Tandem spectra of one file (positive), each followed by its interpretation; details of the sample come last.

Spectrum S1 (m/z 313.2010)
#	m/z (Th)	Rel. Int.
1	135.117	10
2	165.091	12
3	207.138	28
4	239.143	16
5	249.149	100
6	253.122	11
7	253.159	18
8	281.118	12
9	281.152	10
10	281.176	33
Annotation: Ion C17H29O5+, likely [M+H]+ of C17H28O5; structure open. Confidence 0.77. tR 10.4 min.
Assigned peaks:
  281.176 = C16H25O4+ (CH4O lost)
  249.149 = C15H21O3+ (C2H8O2 lost)
  207.138 = C13H19O2+
  165.091 = C10H13O2+
  135.117 = C10H15+

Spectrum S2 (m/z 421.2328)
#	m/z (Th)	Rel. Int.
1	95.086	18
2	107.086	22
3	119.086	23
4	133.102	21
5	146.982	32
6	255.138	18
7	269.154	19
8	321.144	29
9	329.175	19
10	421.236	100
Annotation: Likely Tri(butoxyethyl)phosphate, CCCCOCCOP(=O)(OCCOCCCC)OCCOCCCC (C18H39O7P, [M+Na]+). Class: Organic phosphoric acids and derivatives. A better scan would help confirm this. Confidence 0.72. tR 10.4 min.
Assigned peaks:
  421.236 = C18H39NaO7P+ (precursor)
  329.175 = C13H30O7P+ (C5H9Na lost)
  321.144 = C12H27NaO6P+
  146.982 = C2H5NaO4P+
  133.102 = C10H13+
  119.086 = C9H11+
  107.086 = C8H11+
  95.086 = C7H11+
Possible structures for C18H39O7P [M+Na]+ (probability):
  Tri(butoxyethyl)phosphate, CCCCOCCOP(=O)(OCCOCCCC)OCCOCCCC: 0.72
  tris[2-(2-methylpropoxy)ethyl] phosphate, CC(C)COCCOP(=O)(OCCOCC(C)C)OCCOCC(C)C: 0.06
  not listed: 0.22

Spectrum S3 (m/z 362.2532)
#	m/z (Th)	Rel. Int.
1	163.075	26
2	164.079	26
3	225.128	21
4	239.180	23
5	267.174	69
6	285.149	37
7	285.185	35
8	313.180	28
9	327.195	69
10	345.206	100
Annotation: Composition C18H36NO6+; not identified further. A better scan would help confirm this. Some main peaks are unassigned, so the spectrum may be mixed. tR 10.4 min.

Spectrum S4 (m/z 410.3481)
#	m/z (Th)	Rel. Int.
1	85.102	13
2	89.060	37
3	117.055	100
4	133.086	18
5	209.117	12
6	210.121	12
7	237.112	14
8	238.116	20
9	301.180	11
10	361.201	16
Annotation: Tentatively 2-[2-[2-[2-(2-undecoxyethoxy)ethoxy]ethoxy]ethoxy]ethanol, CCCCCCCCCCCOCCOCCOCCOCCOCCO or a related isomer (C21H44O6, [M+NH4]+). Class: Organooxygen compounds. A better scan would help confirm this. Confidence 0.59. tR 10.5 min.
Assigned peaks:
  117.055 = C5H9O3+
  85.102 = C6H13+
Possible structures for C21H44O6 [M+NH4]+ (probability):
  2-[2-[2-[2-(2-undecoxyethoxy)ethoxy]ethoxy]ethoxy]ethanol, CCCCCCCCCCCOCCOCCOCCOCCOCCO: 0.59
  CC(C)CCCCCCCCOCCOCCOCCOCCOCCO: 0.04
  not listed: 0.37

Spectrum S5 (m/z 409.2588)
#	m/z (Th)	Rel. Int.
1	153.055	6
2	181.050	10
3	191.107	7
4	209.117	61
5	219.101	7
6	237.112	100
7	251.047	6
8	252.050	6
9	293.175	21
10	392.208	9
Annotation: Ion C23H37O6+, likely [M+H]+ of C23H36O6; structure open. Confidence 0.82. tR 10.5 min.
Assigned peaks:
  293.175 = C17H25O4+
  237.112 = C13H17O4+
  209.117 = C12H17O3+
  191.107 = C12H15O2+
  181.050 = C9H9O4+
  153.055 = C8H9O3+

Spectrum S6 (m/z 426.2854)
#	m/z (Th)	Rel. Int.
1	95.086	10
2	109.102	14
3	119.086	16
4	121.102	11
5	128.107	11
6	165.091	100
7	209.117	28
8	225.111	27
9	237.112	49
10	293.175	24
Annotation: Ion formula probably C23H40NO6+. Confidence 0.77. tR 10.5 min.
Assigned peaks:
  293.175 = C17H25O4+
  165.091 = C10H13O2+
  121.102 = C9H13+
  119.086 = C9H11+
  109.102 = C8H13+
  95.086 = C7H11+

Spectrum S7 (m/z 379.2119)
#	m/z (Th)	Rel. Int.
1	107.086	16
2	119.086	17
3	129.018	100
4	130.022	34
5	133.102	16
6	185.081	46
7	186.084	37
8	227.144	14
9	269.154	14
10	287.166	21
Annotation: Ion C21H31O6+, likely [M+H]+ of C21H30O6; structure open. A better scan would help confirm this. Confidence 0.73. tR 10.5 min.
Assigned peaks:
  287.166 = C18H23O3+ (C3H8O3 lost)
  269.154 = C18H21O2+
  227.144 = C16H19O+
  185.081 = C9H13O4+
  133.102 = C10H13+
  129.018 = C5H5O4+
  119.086 = C9H11+
  107.086 = C8H11+
Possible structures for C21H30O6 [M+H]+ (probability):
  6-beta-Hydroxycortisol, CC12CCC(=O)C=C1C(O)CC1C2C(O)CC2(C)C1CCC2(O)C(=O)CO: 0.17
  not listed: 0.83

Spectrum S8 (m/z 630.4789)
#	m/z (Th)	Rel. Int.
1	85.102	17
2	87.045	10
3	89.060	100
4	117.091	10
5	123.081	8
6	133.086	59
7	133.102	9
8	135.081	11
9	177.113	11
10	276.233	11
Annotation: Small ions: 133.102 C10H13+, 133.086 C6H13O3+, 123.081 C8H11O+, 117.091 C6H13O2+, 89.060 C4H9O2+, 87.045 C4H7O2+, 85.102 C6H13+. No confident formula. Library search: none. tR 10.6 min.

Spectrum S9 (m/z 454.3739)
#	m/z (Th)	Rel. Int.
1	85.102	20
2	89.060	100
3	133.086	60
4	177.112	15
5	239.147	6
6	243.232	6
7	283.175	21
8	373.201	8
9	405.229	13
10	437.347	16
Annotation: Tentatively CCCCCCCCCCCOCCOCCOCCOCCOCCOCCO or a related isomer (C23H48O7, [M+NH4]+). Class: Organooxygen compounds. Confidence 0.62. tR 10.6 min.
Assigned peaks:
  243.232 = C15H31O2+
  177.112 = C8H17O4+
  133.086 = C6H13O3+
  89.060 = C4H9O2+
  85.102 = C6H13+
Possible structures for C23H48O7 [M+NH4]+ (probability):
  CCCCCCCCCCCOCCOCCOCCOCCOCCOCCO: 0.62
  not listed: 0.38

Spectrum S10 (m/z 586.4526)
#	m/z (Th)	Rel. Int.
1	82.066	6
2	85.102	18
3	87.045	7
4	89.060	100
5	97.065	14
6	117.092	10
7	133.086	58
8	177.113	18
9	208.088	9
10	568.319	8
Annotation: Tentatively CCCCCCCCCCCOCCOCCOCCOCCOCCOCCOCCOCCOCCO or a related isomer (C29H60O10, [M+NH4]+). Class: Organooxygen compounds. Confidence 0.66. tR 10.6 min.
Assigned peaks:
  177.113 = C8H17O4+
  133.086 = C6H13O3+
  117.092 = C6H13O2+
  97.065 = C6H9O+
  89.060 = C4H9O2+
  87.045 = C4H7O2+
  85.102 = C6H13+
Possible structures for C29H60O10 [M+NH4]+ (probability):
  CCCCCCCCCCCOCCOCCOCCOCCOCCOCCOCCOCCOCCO: 0.66
  not listed: 0.34

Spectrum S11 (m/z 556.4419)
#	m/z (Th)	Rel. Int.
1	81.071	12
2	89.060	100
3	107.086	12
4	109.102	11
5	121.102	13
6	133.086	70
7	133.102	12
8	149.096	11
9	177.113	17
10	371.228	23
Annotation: Ion C28H62NO9+, likely [M+NH4]+ of C28H58O9; structure open. A better scan would help confirm this. Confidence 0.73. tR 10.6 min.
Assigned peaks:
  371.228 = C16H35O9+
  177.113 = C8H17O4+
  149.096 = C10H13O+
  133.102 = C10H13+
  133.086 = C6H13O3+
  121.102 = C9H13+
  109.102 = C8H13+
  107.086 = C8H11+
  89.060 = C4H9O2+
  81.071 = C6H9+

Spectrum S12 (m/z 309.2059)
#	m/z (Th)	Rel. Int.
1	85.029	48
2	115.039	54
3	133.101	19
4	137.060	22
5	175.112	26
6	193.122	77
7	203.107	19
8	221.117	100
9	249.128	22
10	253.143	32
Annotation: Ion C18H29O4+, likely [M+H]+ of C18H28O4; structure open. Confidence 0.84. tR 10.6 min.
Assigned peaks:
  193.122 = C12H17O2+
  175.112 = C12H15O+
  137.060 = C8H9O2+
  133.101 = C10H13+
  115.039 = C5H7O3+
  85.029 = C4H5O2+

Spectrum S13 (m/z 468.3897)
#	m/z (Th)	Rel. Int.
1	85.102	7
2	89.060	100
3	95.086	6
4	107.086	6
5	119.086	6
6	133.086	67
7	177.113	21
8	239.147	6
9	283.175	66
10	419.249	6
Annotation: Ion C24H54NO7+, likely [M+NH4]+ of C24H50O7; structure open. Class: Organooxygen compounds. Confidence 0.80. tR 10.6 min.
Assigned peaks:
  119.086 = C9H11+
  107.086 = C8H11+
  95.086 = C7H11+
  85.102 = C6H13+
Possible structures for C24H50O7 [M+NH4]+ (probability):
  Hexaethylene glycol monododecyl ether, CCCCCCCCCCCCOCCOCCOCCOCCOCCOCCO: 0.38
  CCCCCCCCCCC(C)OCCOCCOCCOCCOCCOCCO (in silico): 0.05
  not listed: 0.57

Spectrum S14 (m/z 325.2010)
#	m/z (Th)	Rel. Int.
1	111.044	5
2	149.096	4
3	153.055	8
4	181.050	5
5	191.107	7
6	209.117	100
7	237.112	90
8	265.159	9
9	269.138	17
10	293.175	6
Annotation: Ion C18H29O5+, likely [M+H]+ of C18H28O5; structure open. Confidence 0.82. tR 10.6 min.
Assigned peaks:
  293.175 = C17H25O4+ (CH4O lost)
  237.112 = C13H17O4+ (C5H12O lost)
  209.117 = C12H17O3+
  191.107 = C12H15O2+
  181.050 = C9H9O4+
  153.055 = C8H9O3+
  111.044 = C6H7O2+

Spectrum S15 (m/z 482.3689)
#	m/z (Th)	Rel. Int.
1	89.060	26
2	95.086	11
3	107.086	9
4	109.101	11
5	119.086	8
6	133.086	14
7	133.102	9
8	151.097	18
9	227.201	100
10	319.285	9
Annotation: Ion C24H52NO8+, likely [M+NH4]+ of C24H48O8; structure open. A better scan would help confirm this. Confidence 0.90. tR 10.6 min.
Assigned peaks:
  319.285 = C18H39O4+
  227.201 = C14H27O2+
  151.097 = C6H15O4+
  133.102 = C10H13+
  133.086 = C6H13O3+
  119.086 = C9H11+
  109.101 = C8H13+
  107.086 = C8H11+
  95.086 = C7H11+
  89.060 = C4H9O2+
Possible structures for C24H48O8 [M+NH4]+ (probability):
  CCCCCCCCCCCC(=O)OCCOCCOCCOCCOCCOCCO: 0.12
  not listed: 0.88

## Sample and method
Source given for the study: environmental samples
Instrument: Q Exactive
Preparation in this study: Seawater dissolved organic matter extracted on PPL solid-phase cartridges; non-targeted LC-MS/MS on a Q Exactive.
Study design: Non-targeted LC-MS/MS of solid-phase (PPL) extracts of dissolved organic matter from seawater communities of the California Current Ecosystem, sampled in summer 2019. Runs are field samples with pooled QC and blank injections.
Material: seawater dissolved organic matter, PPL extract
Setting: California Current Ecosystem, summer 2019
Extract: PPL solid-phase extraction
Title: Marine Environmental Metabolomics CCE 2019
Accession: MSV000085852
